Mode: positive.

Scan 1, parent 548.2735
70.0650: 191 C4H8N+, 86.0962: 341 C5H12N+, 130.0652: 441 C9H8N+, 148.0608: 243, 159.0917: 842 C10H11N2+, 170.0599: 225 C11H8NO+, 187.0870: 304 C11H11N2O+, 200.1428: 340 C14H18N+, 227.1542: 216 C15H19N2+, 249.1084: 772 C9H17N2O6+, 255.1487: 328 C16H19N2O+, 272.1756: 425 C16H22N3O+, 300.1719: 423 C19H24O3+•, 548.2712: 999 precursor
Interpretation: Ion formula probably C26H38N5O8+. tR 5.7 min.

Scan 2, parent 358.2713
70.0650: 128 C4H8N+, 84.0809: 65 C5H10N+, 86.0961: 999 C5H12N+, 112.1119: 115 C7H14N+, 116.0703: 63 C5H10NO2+, 120.0797: 67 C8H10N+, 129.1026: 102 C6H13N2O+, 199.1805: 417 C11H23N2O+, 225.1946: 54, 227.1759: 444 C12H23N2O2+, 228.1797: 68, 245.1307: 64, 245.1862: 89 C12H25N2O3+, 358.2696: 76 precursor
Interpretation: Ion C18H36N3O4+, likely [M+H]+ of C18H35N3O4; structure open. tR 5.8 min.
Chance of each structure for C18H35N3O4 [M+H]+: Leu-leu-leu, CC(C)CC(N)C(=O)NC(CC(C)C)C(=O)NC(CC(C)C)C(=O)O, p=15%; Ile-Ile-Ile, CCC(C)C(N)C(=O)NC(C(=O)NC(C(=O)O)C(C)CC)C(C)CC, p=4%; something else, p=81%

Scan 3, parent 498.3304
70.0650: 310 C4H8N+, 72.0802: 160 C4H10N+, 86.0962: 545 C5H12N+, 116.0711: 44 C5H10NO2+, 120.0803: 93 C8H10N+, 173.0919: 999 C7H13N2O3+, 174.0953: 90, 185.1648: 334 C10H21N2O+, 213.1597: 218 C11H21N2O2+, 286.1759: 62 C13H24N3O4+, 326.2443: 123 C17H32N3O3+, 498.3309: 112 precursor
Interpretation: Ion C24H44N5O6+, likely [M+H]+ of C24H43N5O6; structure open. tR 5.8 min.

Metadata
Organism or sample type: Vibrio coralliilyticus
Acquired on: impact II
Material: bacterial culture from coral isolate
Extract: fresh (wet) material
Keywords: microbeMAAST, Burkholderia, Virbrio
